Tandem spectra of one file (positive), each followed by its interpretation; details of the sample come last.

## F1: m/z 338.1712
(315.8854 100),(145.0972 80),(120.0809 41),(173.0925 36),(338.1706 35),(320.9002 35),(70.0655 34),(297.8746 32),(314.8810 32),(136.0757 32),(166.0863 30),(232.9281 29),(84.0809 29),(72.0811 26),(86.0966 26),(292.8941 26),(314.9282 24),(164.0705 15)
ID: C16H24N3O5+; most likely C16H23N3O5 as [M+H]+. No structure assigned. Retention 108 s.
Peaks:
338.1706: C16H24N3O5+ precursor
173.0925: C7H13N2O3+ (loss of C9H11NO2)
166.0863: C9H12NO2+ (loss of C7H12N2O3)
164.0705: C9H10NO2+ (loss of C7H14N2O3)
145.0972: C6H13N2O2+ (loss of C10H11NO3)
136.0757: C8H10NO+
120.0809: C8H10N+
86.0966: C5H12N+
84.0809: C5H10N+
72.0811: C4H10N+
70.0655: C4H8N+
Candidates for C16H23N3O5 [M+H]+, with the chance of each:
0.19 Thr-Ala-Phe, CC(NC(=O)C(N)C(C)O)C(=O)NC(Cc1ccccc1)C(=O)O
0.06 CC(C)(NC(=O)C(N)CO)C(=O)NC(Cc1ccccc1)C(=O)O (in silico)
0.04 Ala-Thr-Phe, CC(N)C(=O)NC(C(=O)NC(Cc1ccccc1)C(=O)O)C(C)O
0.71 not listed

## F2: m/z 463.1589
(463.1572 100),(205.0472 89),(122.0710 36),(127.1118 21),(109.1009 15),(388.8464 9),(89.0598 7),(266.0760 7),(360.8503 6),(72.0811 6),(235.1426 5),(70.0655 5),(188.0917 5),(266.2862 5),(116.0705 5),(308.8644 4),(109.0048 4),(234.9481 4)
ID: Low-mass fragments fit 127.1118 C8H15O+, 122.0710 C6H8N3+, 116.0705 C5H10NO2+, 109.1009 C8H13+, 89.0598 C4H9O2+, 72.0811 C4H10N+, 70.0655 C4H8N+. Tentative formulas, best first: C17H28N4O9P+ (72% of fragment height). Retention 112 s.

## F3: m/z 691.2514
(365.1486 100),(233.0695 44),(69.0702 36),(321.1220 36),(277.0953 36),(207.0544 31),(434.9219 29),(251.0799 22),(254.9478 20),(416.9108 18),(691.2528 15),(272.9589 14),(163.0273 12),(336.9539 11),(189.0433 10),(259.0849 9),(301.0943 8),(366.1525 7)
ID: Low-mass fragments fit 69.0702 C5H9+. Retention 127 s.

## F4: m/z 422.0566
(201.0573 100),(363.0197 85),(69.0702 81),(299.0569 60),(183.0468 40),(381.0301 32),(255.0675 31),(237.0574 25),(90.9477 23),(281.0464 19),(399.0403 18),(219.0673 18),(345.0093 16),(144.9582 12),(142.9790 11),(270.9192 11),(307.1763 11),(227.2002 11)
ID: Low-mass fragments fit 69.0702 C5H9+. Tentative formulas, best first: C15H20NO9S2+ (71% of fragment height); C18H17ClN3O5S+ (72% of fragment height). Retention 132 s.

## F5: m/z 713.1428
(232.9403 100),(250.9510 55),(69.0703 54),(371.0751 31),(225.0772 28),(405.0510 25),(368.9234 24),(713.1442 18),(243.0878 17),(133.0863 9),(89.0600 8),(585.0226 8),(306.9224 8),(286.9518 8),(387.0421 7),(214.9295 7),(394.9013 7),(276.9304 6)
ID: Low-mass fragments fit 89.0600 C4H9O2+, 69.0703 C5H9+. Retention 133 s.

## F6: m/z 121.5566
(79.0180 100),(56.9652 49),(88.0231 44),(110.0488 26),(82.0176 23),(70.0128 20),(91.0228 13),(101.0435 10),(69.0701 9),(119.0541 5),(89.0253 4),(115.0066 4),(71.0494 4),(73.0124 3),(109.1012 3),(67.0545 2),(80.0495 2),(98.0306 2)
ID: Unassigned. Retention 166 s.

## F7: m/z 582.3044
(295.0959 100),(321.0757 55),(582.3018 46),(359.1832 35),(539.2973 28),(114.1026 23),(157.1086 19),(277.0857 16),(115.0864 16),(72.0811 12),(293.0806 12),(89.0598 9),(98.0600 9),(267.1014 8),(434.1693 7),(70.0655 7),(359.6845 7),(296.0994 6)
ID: C29H40N7O6+; most likely C29H39N7O6 as [M+H]+. No structure assigned. Retention 191 s.
Peaks:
582.3018: C29H40N7O6+ precursor
539.2973: C28H39N6O5+ (loss of HNCO)
359.1832: C17H23N6O3+
321.0757: C19H13O5+
295.0959: C18H15O4+
293.0806: C18H13O4+
277.0857: C18H13O3+
267.1014: C17H15O3+
157.1086: C6H13N4O+
115.0864: C5H11N2O+
114.1026: C5H12N3+
98.0600: C5H8NO+
72.0811: C4H10N+
70.0655: C4H8N+
Candidates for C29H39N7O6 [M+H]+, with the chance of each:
0.17 COc1cc(C2Oc3ccc(C=CC(=O)NCCCCNC(N)=O)cc3C2C(=O)NCCCCNC(=N)N)ccc1O (in silico)
0.83 not listed

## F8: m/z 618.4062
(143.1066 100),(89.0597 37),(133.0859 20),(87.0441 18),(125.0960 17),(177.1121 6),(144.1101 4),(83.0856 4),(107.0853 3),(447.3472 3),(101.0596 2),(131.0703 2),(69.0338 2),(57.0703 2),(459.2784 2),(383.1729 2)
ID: Tentatively CCCCCC(=O)OCCOCCOCCOCCOCCOCCOCCOCCOCCOCCOCCO (C28H56O13, [M+NH4]+). Retention 226 s.
Peaks:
177.1121: C8H17O4+
143.1066: C8H15O2+
125.0960: C8H13O+
89.0597: C4H9O2+
87.0441: C4H7O2+
Candidates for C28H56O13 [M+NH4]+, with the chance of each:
0.70 CCCCCC(=O)OCCOCCOCCOCCOCCOCCOCCOCCOCCOCCOCCO
0.03 CCC(C)(C)C(=O)OCCOCCOCCOCCOCCOCCOCCOCCOCCOCCOCCO
0.27 not listed

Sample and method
Species: Homo sapiens
MS platform: Q Exactive
Study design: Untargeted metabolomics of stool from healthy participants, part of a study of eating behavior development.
Extract: ethanol-water (9:1)
Material: stool
Clinical group: healthy
Method: C18 RP-UHPLC, Q Exactive, positive mode
Dataset: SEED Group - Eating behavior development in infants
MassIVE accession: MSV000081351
